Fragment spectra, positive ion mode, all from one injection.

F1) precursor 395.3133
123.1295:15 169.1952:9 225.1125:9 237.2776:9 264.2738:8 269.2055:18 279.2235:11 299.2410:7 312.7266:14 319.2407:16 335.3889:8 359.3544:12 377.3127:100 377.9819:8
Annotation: Tentative composition C22H44NaO4+. Another ion of the same compound would help confirm this. Some main peaks are unassigned, so the spectrum may be mixed. Observed at 768 s.

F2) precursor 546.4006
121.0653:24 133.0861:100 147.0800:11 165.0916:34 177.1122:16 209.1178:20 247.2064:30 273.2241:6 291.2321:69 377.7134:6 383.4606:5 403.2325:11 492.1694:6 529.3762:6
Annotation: [M+NH4]+ of C29H52O8; a weak lead is CCCCCCCCCc1ccc(OCCOCCOCCOCCOCCOCCOCCO)cc1 or something close to it. Observed at 769 s.
Peaks: m/z 403.2325 C20H35O8+; m/z 291.2321 C19H31O2+; m/z 247.2064 C17H27O+; m/z 209.1178 C12H17O3+; m/z 165.0916 C10H13O2+; m/z 147.0800 C10H11O+; m/z 121.0653 C8H9O+
Ranked candidates for C29H52O8 [M+NH4]+: CCCCCCCCCc1ccc(OCCOCCOCCOCCOCCOCCOCCO)cc1, p=21%; CCCCCCC(C)(C)c1ccc(OCCOCCOCCOCCOCCOCCOCCO)cc1, p=17%; not listed, p=62%

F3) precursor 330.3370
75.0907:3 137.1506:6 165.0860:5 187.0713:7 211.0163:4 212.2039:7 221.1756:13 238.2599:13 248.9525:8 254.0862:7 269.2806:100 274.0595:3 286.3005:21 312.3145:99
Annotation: Tentative composition C20H44NO2+. Some main peaks are unassigned, so the spectrum may be mixed. Observed at 770 s.

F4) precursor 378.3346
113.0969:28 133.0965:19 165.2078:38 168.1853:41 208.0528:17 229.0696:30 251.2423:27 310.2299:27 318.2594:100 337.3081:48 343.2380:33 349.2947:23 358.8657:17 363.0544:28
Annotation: The ion is C22H45NNaO2+. Another ion of the same compound would help confirm this. Some main peaks are unassigned, so the spectrum may be mixed. Observed at 771 s.

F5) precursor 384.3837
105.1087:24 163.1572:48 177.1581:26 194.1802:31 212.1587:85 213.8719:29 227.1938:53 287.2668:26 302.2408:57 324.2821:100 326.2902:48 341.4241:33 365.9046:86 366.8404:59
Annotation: Tentative composition C24H50NO2+. Some main peaks are unassigned, so the spectrum may be mixed. Observed at 773 s.

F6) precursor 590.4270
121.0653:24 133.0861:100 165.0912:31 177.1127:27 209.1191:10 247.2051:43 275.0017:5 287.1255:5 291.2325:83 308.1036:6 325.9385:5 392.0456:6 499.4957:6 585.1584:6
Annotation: [M+NH4]+ of C31H56O9; a weak lead is CCCCCCCCCc1ccc(OCCOCCOCCOCCOCCOCCOCCOCCO)cc1 or something close to it. Observed at 776 s.
Peaks: m/z 291.2325 C19H31O2+; m/z 247.2051 C17H27O+; m/z 165.0912 C10H13O2+; m/z 121.0653 C8H9O+
Ranked candidates for C31H56O9 [M+NH4]+: CCCCCCCCCc1ccc(OCCOCCOCCOCCOCCOCCOCCOCCO)cc1, p=34%; CCC(C)CCC(CC)c1ccc(OCCOCCOCCOCCOCCOCCOCCOCCO)cc1, p=4%; CCCCCCC(C)(C)c1ccc(OCCOCCOCCOCCOCCOCCOCCOCCO)cc1, p=4%; CCCCC(CCCC)c1ccc(OCCOCCOCCOCCOCCOCCOCCOCCO)cc1, p=3%; not listed, p=55%

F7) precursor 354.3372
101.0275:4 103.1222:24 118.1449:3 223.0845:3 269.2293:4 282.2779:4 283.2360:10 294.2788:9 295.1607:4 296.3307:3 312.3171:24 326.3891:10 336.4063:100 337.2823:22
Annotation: Tentative composition C22H44NO2+. A better scan would help confirm this. Some main peaks are unassigned, so the spectrum may be mixed. Observed at 779 s.

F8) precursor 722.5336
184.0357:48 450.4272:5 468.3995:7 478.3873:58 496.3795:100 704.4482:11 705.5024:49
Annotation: Tentative composition C38H77NO9P+. A better scan would help confirm this. Observed at 787 s.

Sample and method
Organism or sample type: Homo sapiens
Acquired on: LTQ Orbitrap Velos
Time: 48 h
Material: cells
Strain: HEK293T
Study: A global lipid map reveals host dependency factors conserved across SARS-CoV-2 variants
